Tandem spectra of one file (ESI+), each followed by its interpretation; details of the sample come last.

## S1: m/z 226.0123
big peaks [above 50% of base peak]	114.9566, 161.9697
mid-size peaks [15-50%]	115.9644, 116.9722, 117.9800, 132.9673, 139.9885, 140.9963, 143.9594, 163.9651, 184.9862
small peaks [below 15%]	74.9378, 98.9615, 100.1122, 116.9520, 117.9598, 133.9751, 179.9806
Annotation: Likely inorganic or metal-containing ion. Observed at 7.4 min.

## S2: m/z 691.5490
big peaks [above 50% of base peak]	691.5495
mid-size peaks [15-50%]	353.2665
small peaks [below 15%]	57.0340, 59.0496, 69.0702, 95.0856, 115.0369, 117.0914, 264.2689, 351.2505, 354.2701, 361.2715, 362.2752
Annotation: Likely formula C40H76O7 ([M+Na]+, ion C40H76NaO7+). Observed at 7.4 min.
Peak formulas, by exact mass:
  57.0340 C3H5O+
  59.0496 C3H7O+
  115.0369 C3H8NaO3+
  117.0914 C6H13O2+
  353.2665 C19H38NaO4+
  361.2715 C21H38NaO3+
  691.5495 C40H76NaO7+ precursor

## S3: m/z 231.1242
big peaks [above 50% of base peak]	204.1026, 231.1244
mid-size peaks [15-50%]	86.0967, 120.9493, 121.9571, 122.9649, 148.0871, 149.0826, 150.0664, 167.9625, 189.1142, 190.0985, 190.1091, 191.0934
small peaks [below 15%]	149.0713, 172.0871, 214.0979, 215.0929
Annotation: The ion is C12H15N4O+. Another ion of the same compound would help confirm this. Observed at 7.4 min.
Peak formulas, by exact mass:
  148.0871 C8H10N3+
  149.0713 C8H9N2O+
  149.0826 C7H9N4+
  150.0664 C7H8N3O+
  172.0871 C10H10N3+
  189.1142 C10H13N4+
  190.0985 C10H12N3O+
  191.0934 C9H11N4O+
  214.0979 C12H12N3O+
  215.0929 C11H11N4O+
  231.1244 C12H15N4O+ precursor

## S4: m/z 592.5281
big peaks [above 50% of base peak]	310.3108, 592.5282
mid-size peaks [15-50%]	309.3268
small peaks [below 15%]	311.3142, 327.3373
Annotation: Probably Cer 35:0;O3, C35H71NO4, as [M+Na]+. Another ion of the same compound would help confirm this. Observed at 7.5 min.
Peak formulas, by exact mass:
  310.3108 C20H40NO+
  592.5282 C35H71NNaO4+ precursor

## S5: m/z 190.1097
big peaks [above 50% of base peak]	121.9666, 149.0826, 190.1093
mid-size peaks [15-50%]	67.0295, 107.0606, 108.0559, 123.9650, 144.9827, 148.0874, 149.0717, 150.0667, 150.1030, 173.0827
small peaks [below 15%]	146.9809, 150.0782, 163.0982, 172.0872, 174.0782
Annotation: Ion formula probably C9H12N5+. Observed at 7.5 min.
Peak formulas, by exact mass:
  67.0295 C3H3N2+
  107.0606 C6H7N2+
  108.0559 C5H6N3+
  148.0874 C8H10N3+
  149.0826 C7H9N4+
  150.0782 C6H8N5+
  150.1030 C8H12N3+
  163.0982 C8H11N4+
  173.0827 C9H9N4+
  174.0782 C8H8N5+
  190.1093 C9H12N5+ precursor

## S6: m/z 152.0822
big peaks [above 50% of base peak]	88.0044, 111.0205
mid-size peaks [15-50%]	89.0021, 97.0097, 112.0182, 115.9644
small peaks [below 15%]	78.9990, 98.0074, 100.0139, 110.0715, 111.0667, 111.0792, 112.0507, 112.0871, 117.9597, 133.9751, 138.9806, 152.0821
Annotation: Ion formula probably C7H10N3O+. Possibly formed in the source. Much of the strong signal is not assigned to this ion. Observed at 7.4 min.

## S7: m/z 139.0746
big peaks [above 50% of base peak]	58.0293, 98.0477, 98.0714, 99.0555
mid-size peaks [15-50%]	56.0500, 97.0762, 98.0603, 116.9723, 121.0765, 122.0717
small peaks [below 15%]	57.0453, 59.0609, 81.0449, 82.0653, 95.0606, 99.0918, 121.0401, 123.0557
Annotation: Small ions: 123.0557 C6H7N2O+, 122.0717 C6H8N3+, 99.0555 C4H7N2O+, 98.0714 C4H8N3+, 98.0603 C5H8NO+, 97.0762 C5H9N2+, 95.0606 C5H7N2+, 82.0653 C5H8N+, 81.0449 C4H5N2+, 59.0609 C2H7N2+. Formula: undetermined. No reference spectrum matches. Observed at 7.5 min.

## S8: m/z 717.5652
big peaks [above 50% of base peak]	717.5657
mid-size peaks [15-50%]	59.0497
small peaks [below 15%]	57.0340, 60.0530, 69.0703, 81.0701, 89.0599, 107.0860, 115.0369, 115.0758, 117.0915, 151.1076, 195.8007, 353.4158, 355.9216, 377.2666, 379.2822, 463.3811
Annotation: Ion formula probably C42H78NaO7+. Observed at 7.4 min.
Peak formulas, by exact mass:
  57.0340 C3H5O+
  59.0497 C3H7O+
  69.0703 C5H9+
  81.0701 C6H9+
  107.0860 C8H11+
  115.0369 C3H8NaO3+
  115.0758 C6H11O2+
  117.0915 C6H13O2+
  353.4158 C25H53+
  377.2666 C21H38NaO4+
  379.2822 C21H40NaO4+
  463.3811 C29H51O4+
  717.5657 C42H78NaO7+ precursor

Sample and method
Species: Mus musculus
Instrument: Q-Exactive
This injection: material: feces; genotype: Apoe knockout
Dataset: ApoEKO IHC mousegut
